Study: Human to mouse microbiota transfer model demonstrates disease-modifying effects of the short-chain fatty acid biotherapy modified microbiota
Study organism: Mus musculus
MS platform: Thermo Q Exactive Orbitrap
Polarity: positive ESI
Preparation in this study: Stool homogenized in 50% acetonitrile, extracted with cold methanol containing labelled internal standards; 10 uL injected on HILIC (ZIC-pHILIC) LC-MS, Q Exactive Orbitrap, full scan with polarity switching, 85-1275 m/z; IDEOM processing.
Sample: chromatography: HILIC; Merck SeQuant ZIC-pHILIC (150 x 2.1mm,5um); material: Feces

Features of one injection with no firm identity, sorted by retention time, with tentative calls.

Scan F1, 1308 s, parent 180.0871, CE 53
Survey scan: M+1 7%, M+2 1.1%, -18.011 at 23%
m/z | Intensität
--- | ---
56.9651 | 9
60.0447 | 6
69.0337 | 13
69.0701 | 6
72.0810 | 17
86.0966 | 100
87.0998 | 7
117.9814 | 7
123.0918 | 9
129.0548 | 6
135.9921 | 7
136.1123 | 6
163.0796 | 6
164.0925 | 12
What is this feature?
Best ion formula, uncertain: C6H14NO5+.
Structure candidates for C6H13NO5 [M+H]+, most likely first: Glucosamine, NC1C(O)OC(CO)C(O)C1O, p=26%; 3-amino-3-deoxy-glucopyranose, NC1C(O)C(O)OC(CO)C1O, p=11%; Nojirimycin, OCC1NC(O)C(O)C(O)C1O, p=6%; something else, p=57%
Annotated peaks: 60.0447 = C2H6NO+ (C4H8O4 lost); 69.0337 = C4H5O+ (C2H9NO4 lost); 69.0701 = C5H9+ (CH5NO5 lost); 72.0810 = C4H10N+ (C2H4O5 lost)

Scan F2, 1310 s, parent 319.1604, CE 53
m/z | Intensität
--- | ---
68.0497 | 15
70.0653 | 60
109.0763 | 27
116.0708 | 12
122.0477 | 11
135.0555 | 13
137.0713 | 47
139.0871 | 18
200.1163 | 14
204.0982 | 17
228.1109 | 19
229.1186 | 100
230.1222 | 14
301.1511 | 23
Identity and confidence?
Fragments with one fitting formula: 139.0871 C7H11N2O+, 137.0713 C7H9N2O+, 116.0708 C5H10NO2+, 109.0763 C6H9N2+, 70.0653 C4H8N+, 68.0497 C4H6N+.

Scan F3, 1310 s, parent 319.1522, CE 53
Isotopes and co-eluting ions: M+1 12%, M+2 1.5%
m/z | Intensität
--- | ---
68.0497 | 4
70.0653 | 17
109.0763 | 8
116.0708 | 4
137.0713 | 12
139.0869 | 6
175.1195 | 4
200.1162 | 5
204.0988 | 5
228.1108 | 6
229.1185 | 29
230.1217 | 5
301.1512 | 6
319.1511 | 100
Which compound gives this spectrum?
Best ion formula, uncertain: C13H23N2O7+.
Annotated peaks: 68.0497 = C4H6N+; 70.0653 = C4H8N+; 109.0763 = C6H9N2+; 116.0708 = C5H10NO2+; 137.0713 = C7H9N2O+ (C6H14O6 lost); 139.0869 = C7H11N2O+ (C6H12O6 lost); 228.1108 = C10H16N2O4+•; 229.1185 = C10H17N2O4+ (C3H6O3 lost); 319.1511 = C13H23N2O7+ (precursor)

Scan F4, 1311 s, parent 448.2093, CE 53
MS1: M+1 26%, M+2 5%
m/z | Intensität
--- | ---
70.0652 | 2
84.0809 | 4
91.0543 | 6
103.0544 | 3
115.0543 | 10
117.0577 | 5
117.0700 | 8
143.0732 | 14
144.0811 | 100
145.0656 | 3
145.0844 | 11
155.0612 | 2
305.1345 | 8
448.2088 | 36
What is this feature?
Fragments with one fitting formula: 144.0811 C10H10N+, 117.0700 C9H9+, 115.0543 C9H7+, 91.0543 C7H7+. Formula candidates: C22H30N3O7+, score 0.09.

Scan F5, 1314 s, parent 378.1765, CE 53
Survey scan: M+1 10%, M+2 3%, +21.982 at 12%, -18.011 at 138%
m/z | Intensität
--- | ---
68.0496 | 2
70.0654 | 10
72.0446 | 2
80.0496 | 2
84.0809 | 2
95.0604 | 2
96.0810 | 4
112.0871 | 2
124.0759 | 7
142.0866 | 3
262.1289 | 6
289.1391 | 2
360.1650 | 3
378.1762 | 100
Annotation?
Best ion formula, uncertain: C16H28NO9+.
Annotated peaks: 68.0496 = C4H6N+; 70.0654 = C4H8N+; 72.0446 = C3H6NO+; 80.0496 = C5H6N+; 84.0809 = C5H10N+; 96.0810 = C6H10N+; 124.0759 = C7H10NO+; 142.0866 = C7H12NO2+; 262.1289 = C11H20NO6+ (C5H8O3 lost); 360.1650 = C16H26NO8+ (H2O lost); 378.1762 = C16H28NO9+ (precursor)

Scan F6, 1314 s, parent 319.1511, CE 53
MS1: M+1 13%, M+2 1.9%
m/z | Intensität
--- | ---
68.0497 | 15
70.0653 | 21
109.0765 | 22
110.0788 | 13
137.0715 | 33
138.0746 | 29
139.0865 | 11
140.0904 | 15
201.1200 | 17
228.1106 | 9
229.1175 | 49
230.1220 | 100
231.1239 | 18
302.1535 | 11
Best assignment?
Best ion formula, uncertain: C13H23N2O7+. Another ion of the same compound would help confirm this.

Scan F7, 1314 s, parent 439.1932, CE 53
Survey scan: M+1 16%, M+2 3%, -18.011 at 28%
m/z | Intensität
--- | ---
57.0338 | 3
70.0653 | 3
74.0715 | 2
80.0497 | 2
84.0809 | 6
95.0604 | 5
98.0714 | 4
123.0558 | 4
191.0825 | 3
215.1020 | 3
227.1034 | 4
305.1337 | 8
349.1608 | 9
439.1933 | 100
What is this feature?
Fragments with one fitting formula: 123.0558 C6H7N2O+, 98.0714 C4H8N3+, 95.0604 C5H7N2+, 84.0809 C5H10N+, 80.0497 C5H6N+, 74.0715 C2H8N3+, 70.0653 C4H8N+, 57.0338 C3H5O+.

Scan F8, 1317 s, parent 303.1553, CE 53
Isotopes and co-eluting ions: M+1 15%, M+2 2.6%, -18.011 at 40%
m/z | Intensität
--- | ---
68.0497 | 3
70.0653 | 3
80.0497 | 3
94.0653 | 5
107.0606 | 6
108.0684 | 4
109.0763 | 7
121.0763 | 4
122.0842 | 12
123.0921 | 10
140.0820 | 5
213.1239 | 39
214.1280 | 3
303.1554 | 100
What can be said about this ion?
Best ion formula, uncertain: C13H23N2O6+.
Structure candidates for C13H22N2O6 [M+H]+, most likely first: CC(c1cnc(CC(O)C(O)CO)cn1)C(O)C(O)CO, p=21%; CC(C(O)CO)C(O)c1cnc(CC(O)C(O)CO)cn1, p=7%; CC(Cc1cnc(C(O)C(O)C(O)CO)cn1)C(O)CO, p=6%; something else, p=66%
Annotated peaks: 68.0497 = C4H6N+; 70.0653 = C4H8N+; 80.0497 = C5H6N+; 94.0653 = C6H8N+; 107.0606 = C6H7N2+ (C7H16O6 lost); 108.0684 = C6H8N2+•; 109.0763 = C6H9N2+ (C7H14O6 lost); 121.0763 = C7H9N2+ (C6H14O6 lost); 122.0842 = C7H10N2+•; 123.0921 = C7H11N2+ (C6H12O6 lost); 213.1239 = C10H17N2O3+ (C3H6O3 lost); 303.1554 = C13H23N2O6+ (precursor)

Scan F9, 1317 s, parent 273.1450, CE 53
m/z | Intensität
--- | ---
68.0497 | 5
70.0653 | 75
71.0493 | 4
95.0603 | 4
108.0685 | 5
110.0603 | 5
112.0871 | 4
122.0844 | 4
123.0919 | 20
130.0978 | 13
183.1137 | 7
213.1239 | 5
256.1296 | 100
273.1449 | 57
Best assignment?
Best ion formula, uncertain: C12H21N2O5+. The call may need more than this one scan. The spectrum may be mixed.

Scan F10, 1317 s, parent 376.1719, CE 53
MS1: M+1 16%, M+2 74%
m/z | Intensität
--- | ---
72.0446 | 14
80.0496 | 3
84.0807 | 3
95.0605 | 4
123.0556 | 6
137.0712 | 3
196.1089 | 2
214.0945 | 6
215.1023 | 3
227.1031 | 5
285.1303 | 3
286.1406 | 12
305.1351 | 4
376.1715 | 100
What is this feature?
Mass differences fit C6H12O6 to 196.1089. Formula candidates: C15H26N3O8+, score 0.75. Top candidate: [M+H]+ of C15H25N3O8. If C15H26N3O8+: main product ions: 305.1351 C12H21N2O7+, 286.1406 C12H20N3O5+, 285.1303 C9H21N2O8+, 227.1031 C10H15N2O4+, 215.1023 C9H15N2O4+, 196.1089 C9H14N3O2+, 137.0712 C7H9N2O+, 123.0556 C6H7N2O+, 95.0605 C5H7N2+, 84.0807 C5H10N+, 80.0496 C5H6N+, 72.0446 C3H6NO+.

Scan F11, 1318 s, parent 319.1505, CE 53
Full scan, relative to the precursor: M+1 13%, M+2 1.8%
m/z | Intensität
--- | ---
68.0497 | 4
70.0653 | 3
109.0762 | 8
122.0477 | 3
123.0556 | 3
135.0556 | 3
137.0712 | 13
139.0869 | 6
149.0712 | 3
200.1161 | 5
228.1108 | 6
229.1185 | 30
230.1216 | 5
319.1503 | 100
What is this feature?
Best ion formula, uncertain: C13H23N2O7+.
Annotated peaks: 68.0497 = C4H6N+; 70.0653 = C4H8N+; 109.0762 = C6H9N2+; 122.0477 = C6H6N2O+•; 123.0556 = C6H7N2O+ (C7H16O6 lost); 135.0556 = C7H7N2O+ (C6H16O6 lost); 137.0712 = C7H9N2O+ (C6H14O6 lost); 139.0869 = C7H11N2O+ (C6H12O6 lost); 149.0712 = C8H9N2O+ (C5H14O6 lost); 228.1108 = C10H16N2O4+•; 229.1185 = C10H17N2O4+ (C3H6O3 lost); 319.1503 = C13H23N2O7+ (precursor)

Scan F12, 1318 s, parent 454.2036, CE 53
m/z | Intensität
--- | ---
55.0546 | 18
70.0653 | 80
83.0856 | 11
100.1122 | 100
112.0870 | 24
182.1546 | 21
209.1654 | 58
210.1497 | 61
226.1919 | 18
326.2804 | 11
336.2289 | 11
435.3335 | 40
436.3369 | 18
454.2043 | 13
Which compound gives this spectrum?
Fragments with one fitting formula: 112.0870 C5H10N3+, 100.1122 C6H14N+, 83.0856 C6H11+, 70.0653 C4H8N+, 55.0546 C4H7+. Formula candidates: C17H32N3O11+, score 0.45. The spectrum may be mixed.

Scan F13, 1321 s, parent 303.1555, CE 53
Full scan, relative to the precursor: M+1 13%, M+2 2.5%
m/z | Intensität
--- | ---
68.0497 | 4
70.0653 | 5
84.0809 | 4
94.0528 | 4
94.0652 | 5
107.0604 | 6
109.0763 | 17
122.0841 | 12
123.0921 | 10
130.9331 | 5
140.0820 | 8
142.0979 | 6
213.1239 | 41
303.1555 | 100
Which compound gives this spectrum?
[M+H]+ of C13H22N2O6; a weak lead is Mycosporine glutaminol, COC1=C(NC(CO)CCC(N)=O)CC(O)(CO)CC1=O or something close to it. The call may need more than this one scan.
Structure candidates for C13H22N2O6 [M+H]+, most likely first: Mycosporine glutaminol, COC1=C(NC(CO)CCC(N)=O)CC(O)(CO)CC1=O, p=45%; Mycosporine-ornithine, COC1=C(NCCCC(N)C(=O)O)CC(O)(CO)CC1=O, p=5%; something else, p=50%
Annotated peaks: 68.0497 = C4H6N+; 70.0653 = C4H8N+; 84.0809 = C5H10N+; 94.0528 = C5H6N2+•; 94.0652 = C6H8N+; 107.0604 = C6H7N2+ (C7H16O6 lost); 109.0763 = C6H9N2+ (C7H14O6 lost); 122.0841 = C7H10N2+•; 123.0921 = C7H11N2+ (C6H12O6 lost); 213.1239 = C10H17N2O3+ (C3H6O3 lost); 303.1555 = C13H23N2O6+ (precursor)

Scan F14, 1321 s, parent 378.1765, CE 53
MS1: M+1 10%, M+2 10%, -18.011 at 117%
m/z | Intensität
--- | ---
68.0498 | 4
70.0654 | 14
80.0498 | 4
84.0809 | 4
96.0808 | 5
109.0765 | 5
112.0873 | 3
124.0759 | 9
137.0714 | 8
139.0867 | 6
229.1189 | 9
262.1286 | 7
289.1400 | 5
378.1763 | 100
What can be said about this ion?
Best ion formula, uncertain: C16H28NO9+.
Annotated peaks: 68.0498 = C4H6N+; 70.0654 = C4H8N+; 80.0498 = C5H6N+; 84.0809 = C5H10N+; 96.0808 = C6H10N+; 124.0759 = C7H10NO+; 262.1286 = C11H20NO6+ (C5H8O3 lost); 378.1763 = C16H28NO9+ (precursor)

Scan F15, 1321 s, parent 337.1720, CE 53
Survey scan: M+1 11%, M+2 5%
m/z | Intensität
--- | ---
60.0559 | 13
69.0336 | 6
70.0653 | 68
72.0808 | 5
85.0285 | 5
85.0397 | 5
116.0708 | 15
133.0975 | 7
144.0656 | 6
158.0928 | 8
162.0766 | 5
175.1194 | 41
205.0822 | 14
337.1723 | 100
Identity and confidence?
C12H25N4O7+; most likely C12H24N4O7 as [M+H]+. No structure assigned. Class: Carboxylic acids and derivatives.
Annotated peaks: 69.0336 = C4H5O+; 70.0653 = C4H8N+; 72.0808 = C4H10N+; 85.0285 = C4H5O2+; 85.0397 = C3H5N2O+; 116.0708 = C5H10NO2+; 133.0975 = C5H13N2O2+; 144.0656 = C6H10NO3+ (C6H15N3O4 lost); 158.0928 = C6H12N3O2+ (C6H13NO5 lost); 162.0766 = C6H12NO4+ (C6H13N3O3 lost); 175.1194 = C6H15N4O2+ (C6H10O5 lost); 205.0822 = C7H13N2O5+ (C5H12N2O2 lost); 337.1723 = C12H25N4O7+ (precursor)

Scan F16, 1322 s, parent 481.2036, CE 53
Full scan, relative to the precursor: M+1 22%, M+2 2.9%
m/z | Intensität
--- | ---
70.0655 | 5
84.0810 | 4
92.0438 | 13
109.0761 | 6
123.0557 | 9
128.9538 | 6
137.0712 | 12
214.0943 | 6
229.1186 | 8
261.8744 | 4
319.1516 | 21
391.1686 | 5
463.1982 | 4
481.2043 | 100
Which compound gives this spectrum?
Mass differences fit C6H10O5 to 319.1516. Fragments with one fitting formula: 137.0712 C7H9N2O+, 123.0557 C6H7N2O+, 109.0761 C6H9N2+, 84.0810 C5H10N+, 70.0655 C4H8N+.

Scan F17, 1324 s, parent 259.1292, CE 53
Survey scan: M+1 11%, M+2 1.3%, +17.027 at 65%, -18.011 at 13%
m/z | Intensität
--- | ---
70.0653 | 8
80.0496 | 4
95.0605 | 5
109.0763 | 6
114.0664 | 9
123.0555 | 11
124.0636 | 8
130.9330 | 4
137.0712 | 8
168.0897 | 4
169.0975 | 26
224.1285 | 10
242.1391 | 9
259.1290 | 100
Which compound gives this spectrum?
C11H19N2O5+; most likely C11H18N2O5 as [M+H]+. No structure assigned.
Annotated peaks: 70.0653 = C4H8N+ (C7H11NO5 lost); 80.0496 = C5H6N+ (C6H13NO5 lost); 95.0605 = C5H7N2+ (C6H12O5 lost); 109.0763 = C6H9N2+ (C5H10O5 lost); 123.0555 = C6H7N2O+ (C5H12O4 lost); 124.0636 = C6H8N2O+•; 137.0712 = C7H9N2O+ (C4H10O4 lost); 168.0897 = C8H12N2O2+•; 169.0975 = C8H13N2O2+ (C3H6O3 lost); 259.1290 = C11H19N2O5+ (precursor)

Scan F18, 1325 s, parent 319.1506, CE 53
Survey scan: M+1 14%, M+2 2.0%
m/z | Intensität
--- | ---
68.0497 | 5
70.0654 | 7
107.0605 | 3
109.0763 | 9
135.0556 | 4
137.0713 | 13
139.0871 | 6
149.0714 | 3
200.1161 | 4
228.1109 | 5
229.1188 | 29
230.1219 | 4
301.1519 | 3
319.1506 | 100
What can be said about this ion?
Best ion formula, uncertain: C13H23N2O7+.
Annotated peaks: 68.0497 = C4H6N+; 70.0654 = C4H8N+; 107.0605 = C6H7N2+; 109.0763 = C6H9N2+; 135.0556 = C7H7N2O+ (C6H16O6 lost); 137.0713 = C7H9N2O+ (C6H14O6 lost); 139.0871 = C7H11N2O+ (C6H12O6 lost); 149.0714 = C8H9N2O+ (C5H14O6 lost); 228.1109 = C10H16N2O4+•; 229.1188 = C10H17N2O4+ (C3H6O3 lost); 319.1506 = C13H23N2O7+ (precursor)

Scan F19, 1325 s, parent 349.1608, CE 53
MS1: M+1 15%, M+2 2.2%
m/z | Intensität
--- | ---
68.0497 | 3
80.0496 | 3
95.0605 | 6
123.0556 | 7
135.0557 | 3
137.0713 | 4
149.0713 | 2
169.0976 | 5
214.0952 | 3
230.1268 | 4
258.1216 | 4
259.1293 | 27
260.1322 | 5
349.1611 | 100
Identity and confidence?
Best ion formula, uncertain: C14H25N2O8+.
Annotated peaks: 68.0497 = C4H6N+; 80.0496 = C5H6N+; 95.0605 = C5H7N2+; 123.0556 = C6H7N2O+; 135.0557 = C7H7N2O+; 137.0713 = C7H9N2O+; 149.0713 = C8H9N2O+; 169.0976 = C8H13N2O2+ (C6H12O6 lost); 214.0952 = C9H14N2O4+•; 258.1216 = C11H18N2O5+•; 259.1293 = C11H19N2O5+ (C3H6O3 lost); 349.1611 = C14H25N2O8+ (precursor)

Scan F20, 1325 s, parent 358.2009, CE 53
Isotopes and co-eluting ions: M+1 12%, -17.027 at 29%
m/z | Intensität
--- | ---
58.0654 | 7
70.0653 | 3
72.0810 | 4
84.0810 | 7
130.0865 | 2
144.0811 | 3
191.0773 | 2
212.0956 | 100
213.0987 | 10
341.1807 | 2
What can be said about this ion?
Fragments with one fitting formula: 84.0810 C5H10N+, 58.0654 C3H8N+.

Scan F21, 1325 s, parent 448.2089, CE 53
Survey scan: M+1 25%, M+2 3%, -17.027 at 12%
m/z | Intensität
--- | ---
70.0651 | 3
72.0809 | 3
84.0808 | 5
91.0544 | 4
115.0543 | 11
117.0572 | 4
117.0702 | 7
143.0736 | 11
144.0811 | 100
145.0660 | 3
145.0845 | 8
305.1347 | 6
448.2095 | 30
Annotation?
Formula candidates: C22H30N3O7+, score 0.75. Top candidate: [M+H]+ of C22H29N3O7. If C22H30N3O7+: assigned ions: 305.1347 C12H21N2O7+, 144.0811 C10H10N+, 117.0702 C9H9+, 115.0543 C9H7+, 84.0808 C5H10N+.

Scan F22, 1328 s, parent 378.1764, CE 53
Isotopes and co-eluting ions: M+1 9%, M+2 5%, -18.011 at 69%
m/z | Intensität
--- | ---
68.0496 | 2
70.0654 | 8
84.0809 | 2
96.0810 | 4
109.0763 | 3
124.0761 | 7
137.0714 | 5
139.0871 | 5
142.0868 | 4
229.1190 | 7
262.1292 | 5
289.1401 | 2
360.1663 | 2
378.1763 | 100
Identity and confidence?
Best ion formula, uncertain: C16H28NO9+.
Annotated peaks: 68.0496 = C4H6N+; 70.0654 = C4H8N+; 84.0809 = C5H10N+; 96.0810 = C6H10N+; 124.0761 = C7H10NO+; 142.0868 = C7H12NO2+; 262.1292 = C11H20NO6+ (C5H8O3 lost); 360.1663 = C16H26NO8+ (H2O lost); 378.1763 = C16H28NO9+ (precursor)

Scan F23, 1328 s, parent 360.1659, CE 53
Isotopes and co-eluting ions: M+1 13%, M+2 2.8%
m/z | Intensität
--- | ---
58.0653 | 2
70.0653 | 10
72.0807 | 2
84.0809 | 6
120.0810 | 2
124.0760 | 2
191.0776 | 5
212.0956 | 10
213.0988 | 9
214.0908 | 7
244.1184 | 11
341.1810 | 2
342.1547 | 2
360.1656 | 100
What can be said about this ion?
Best ion formula, uncertain: C16H26NO8+. Another ion of the same compound would help confirm this.
Annotated peaks: 58.0653 = C3H8N+; 70.0653 = C4H8N+; 72.0807 = C4H10N+; 84.0809 = C5H10N+; 120.0810 = C8H10N+; 124.0760 = C7H10NO+; 244.1184 = C11H18NO5+ (C5H8O3 lost); 342.1547 = C16H24NO7+ (H2O lost); 360.1656 = C16H26NO8+ (precursor)

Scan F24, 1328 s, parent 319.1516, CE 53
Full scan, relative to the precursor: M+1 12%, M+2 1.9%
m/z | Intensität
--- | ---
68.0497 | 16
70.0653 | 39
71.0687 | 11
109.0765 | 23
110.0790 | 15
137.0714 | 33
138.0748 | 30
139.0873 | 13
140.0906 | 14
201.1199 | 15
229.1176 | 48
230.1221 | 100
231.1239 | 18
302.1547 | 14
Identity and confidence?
Mass differences fit C6H12O6 to 139.0873. Fragments with one fitting formula: 139.0873 C7H11N2O+, 137.0714 C7H9N2O+, 109.0765 C6H9N2+, 70.0653 C4H8N+, 68.0497 C4H6N+.

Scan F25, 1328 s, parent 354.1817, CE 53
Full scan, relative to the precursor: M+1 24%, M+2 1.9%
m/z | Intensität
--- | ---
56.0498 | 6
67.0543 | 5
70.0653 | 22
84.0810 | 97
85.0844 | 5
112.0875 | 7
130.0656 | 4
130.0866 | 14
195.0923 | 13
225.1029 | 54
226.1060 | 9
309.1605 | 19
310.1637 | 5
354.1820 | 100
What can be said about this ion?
Mass differences fit CH3NO to 309.1605. Formula candidates: C20H24N3O3+, score 0.86. Top candidate: [M+H]+ of C20H23N3O3. If C20H24N3O3+: fragments: 309.1605 C19H21N2O2+, 225.1029 C14H13N2O+, 195.0923 C13H11N2+, 130.0866 C6H12NO2+, 130.0656 C9H8N+, 112.0875 C5H10N3+, 84.0810 C5H10N+, 70.0653 C4H8N+, 67.0543 C5H7+, 56.0498 C3H6N+.

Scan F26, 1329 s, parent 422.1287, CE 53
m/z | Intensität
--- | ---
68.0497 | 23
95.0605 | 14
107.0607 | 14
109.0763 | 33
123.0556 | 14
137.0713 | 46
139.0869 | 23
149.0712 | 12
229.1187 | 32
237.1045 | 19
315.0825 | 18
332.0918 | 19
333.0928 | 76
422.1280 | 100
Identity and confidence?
Fragments with one fitting formula: 139.0869 C7H11N2O+, 137.0713 C7H9N2O+, 123.0556 C6H7N2O+, 109.0763 C6H9N2+, 107.0607 C6H7N2+, 95.0605 C5H7N2+, 68.0497 C4H6N+. Formula candidates: C20H22ClFN3O4+, score 0.11.

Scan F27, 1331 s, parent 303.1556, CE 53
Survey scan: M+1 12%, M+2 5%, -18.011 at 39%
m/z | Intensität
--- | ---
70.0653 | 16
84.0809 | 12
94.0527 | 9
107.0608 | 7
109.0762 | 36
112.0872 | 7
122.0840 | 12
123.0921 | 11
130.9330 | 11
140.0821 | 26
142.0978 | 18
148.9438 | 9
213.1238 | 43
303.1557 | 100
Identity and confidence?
Best ion formula, uncertain: C13H23N2O6+. Another ion of the same compound would help confirm this.
Annotated peaks: 70.0653 = C4H8N+; 84.0809 = C5H10N+; 94.0527 = C5H6N2+•; 107.0608 = C6H7N2+ (C7H16O6 lost); 109.0762 = C6H9N2+ (C7H14O6 lost); 122.0840 = C7H10N2+•; 123.0921 = C7H11N2+ (C6H12O6 lost); 213.1238 = C10H17N2O3+ (C3H6O3 lost); 303.1557 = C13H23N2O6+ (precursor)

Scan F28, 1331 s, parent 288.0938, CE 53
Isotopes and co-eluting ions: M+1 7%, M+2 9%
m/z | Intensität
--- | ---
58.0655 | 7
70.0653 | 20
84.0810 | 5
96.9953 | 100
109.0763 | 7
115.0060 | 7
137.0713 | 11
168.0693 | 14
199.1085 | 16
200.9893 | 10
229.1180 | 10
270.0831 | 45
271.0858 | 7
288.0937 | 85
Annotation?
Best ion formula, uncertain: C9H22NO5S2+.
Annotated peaks: 58.0655 = C3H8N+; 70.0653 = C4H8N+; 84.0810 = C5H10N+; 96.9953 = CH5O3S+ (C8H17NO2S lost); 168.0693 = C5H14NO3S+ (C4H8O2S lost); 200.9893 = C4H9O5S2+ (C5H13N lost); 270.0831 = C9H20NO4S2+ (H2O lost); 288.0937 = C9H22NO5S2+ (precursor)

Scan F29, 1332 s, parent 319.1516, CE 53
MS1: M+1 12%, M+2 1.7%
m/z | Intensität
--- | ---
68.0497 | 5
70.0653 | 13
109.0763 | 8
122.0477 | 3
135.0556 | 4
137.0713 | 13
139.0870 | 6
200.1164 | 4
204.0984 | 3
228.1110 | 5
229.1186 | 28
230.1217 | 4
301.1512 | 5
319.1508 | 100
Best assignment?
Best ion formula, uncertain: C13H23N2O7+.
Annotated peaks: 68.0497 = C4H6N+; 70.0653 = C4H8N+; 109.0763 = C6H9N2+; 122.0477 = C6H6N2O+•; 135.0556 = C7H7N2O+ (C6H16O6 lost); 137.0713 = C7H9N2O+ (C6H14O6 lost); 139.0870 = C7H11N2O+ (C6H12O6 lost); 228.1110 = C10H16N2O4+•; 229.1186 = C10H17N2O4+ (C3H6O3 lost); 319.1508 = C13H23N2O7+ (precursor)
